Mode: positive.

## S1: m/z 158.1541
102.0918 = 109 C5H12NO+, 142.0754 = 21, 158.1541 = 999 precursor
Likely formula C9H19NO ([M+H]+, ion C9H20NO+). This scan alone may not settle the call. Estimated probability 0.92. It comes off at 3.3 min.
Possible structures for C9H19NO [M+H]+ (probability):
- N-(2-methylpropyl)pentanamide, CCCCC(=O)NCC(C)C, p=5%
- N,N-dibutylformamide, CCCCN(C=O)CCCC, p=3%
- 3-methyl-N-(2-methylpropyl)butanamide, CC(C)CNC(=O)CC(C)C, p=3%
- not listed, p=89%

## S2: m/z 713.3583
114.1282 = 999 C7H16N+, 130.0858 = 116 C6H12NO2+, 134.0972 = 110 C9H12N+, 165.0916 = 359 C10H13O2+, 209.1291 = 316 C11H17N2O2+, 227.1383 = 122 C11H19N2O3+, 234.1488 = 389 C14H20NO2+, 248.1312 = 129 C11H22NO3S+, 262.1434 = 278 C15H20NO3+, 400.2070 = 189, 423.2299 = 221, 649.3605 = 509, 650.3635 = 327, 713.3565 = 324 precursor
Ion formula probably C37H53N4O8S+. Estimated probability 0.59. It comes off at 3.3 min.

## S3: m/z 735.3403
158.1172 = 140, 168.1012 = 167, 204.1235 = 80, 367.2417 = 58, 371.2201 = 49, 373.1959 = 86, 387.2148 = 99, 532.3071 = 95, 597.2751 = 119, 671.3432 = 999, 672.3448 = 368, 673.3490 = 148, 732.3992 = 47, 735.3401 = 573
Ion formula probably C37H52N4NaO8S+. Another ion of the same compound would help confirm this. It comes off at 3.4 min.

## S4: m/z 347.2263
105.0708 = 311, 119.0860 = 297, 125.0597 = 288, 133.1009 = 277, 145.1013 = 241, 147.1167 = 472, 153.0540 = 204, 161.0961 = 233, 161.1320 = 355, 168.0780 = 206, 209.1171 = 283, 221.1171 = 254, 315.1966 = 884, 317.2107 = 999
By mass alone: 161.1320 C12H17+, 147.1167 C11H15+, 145.1013 C11H13+, 133.1009 C10H13+, 119.0860 C9H11+, 105.0708 C8H9+. It comes off at 3.4 min.

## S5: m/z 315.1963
111.0444 = 61 C6H7O2+, 125.0570 = 77, 131.0867 = 67, 133.1009 = 64 C10H13+, 137.0595 = 659 C8H9O2+, 138.0628 = 75, 179.1078 = 67 C11H15O2+, 209.1179 = 79 C12H17O3+, 231.1741 = 90 C16H23O+, 249.1857 = 154 C16H25O2+, 277.1792 = 999 C17H25O3+, 278.1821 = 359, 299.1975 = 79, 315.1949 = 211 precursor
Ion formula probably C20H27O3+. This scan alone may not settle the call. Estimated probability 0.86. It comes off at 3.4 min.
Possible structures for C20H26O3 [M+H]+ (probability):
- Momilactone A, C=CC1(C)CCC2C(=CC3OC(=O)C4(C)C(=O)CCC2(C)C34)C1, p=8%
- CC12C=CC(=O)C(O)=C1CCC1C2CCC2(C)C(O)CC=CC12, p=3%
- not listed, p=89%

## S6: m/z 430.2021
117.0738 = 109 C6H13S+, 134.0925 = 84, 135.0832 = 62 C6H15OS+, 145.1032 = 67, 168.0925 = 100 C13H12+•, 188.1527 = 58, 205.1074 = 87, 257.1849 = 61, 373.2066 = 73, 410.1774 = 78, 416.1720 = 63, 428.1906 = 55, 430.2032 = 999 precursor
Ion formula probably C22H33NNaO4S+. Another ion of the same compound would help confirm this. Estimated probability 0.87. It comes off at 3.4 min.

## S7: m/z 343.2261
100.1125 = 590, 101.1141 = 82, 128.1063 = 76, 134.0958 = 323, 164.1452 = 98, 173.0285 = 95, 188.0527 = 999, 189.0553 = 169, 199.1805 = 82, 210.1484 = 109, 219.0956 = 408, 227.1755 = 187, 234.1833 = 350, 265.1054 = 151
By mass alone: 134.0958 C9H12N+, 100.1125 C6H14N+. It comes off at 3.4 min.

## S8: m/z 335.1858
105.0699 = 34 C8H9+, 119.0855 = 36 C9H11+, 131.0854 = 52 C10H11+, 133.1006 = 33 C10H13+, 139.0394 = 30 C7H7O3+, 145.1008 = 42 C11H13+, 149.0960 = 39 C10H13O+, 153.0531 = 36, 159.0784 = 30, 159.1184 = 31, 221.1160 = 40 C13H17O3+, 289.1458 = 39, 303.1555 = 42, 335.1856 = 999 precursor
Likely formula C19H26O5 ([M+H]+, ion C19H27O5+). Estimated probability 0.82. It comes off at 3.5 min.

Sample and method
Organism or sample type: Cyanobacteria
Mass spectrometer: maXis
Data set: Cyanobacteria Plate 32 33 34
Keywords: cyanobacterial extracts
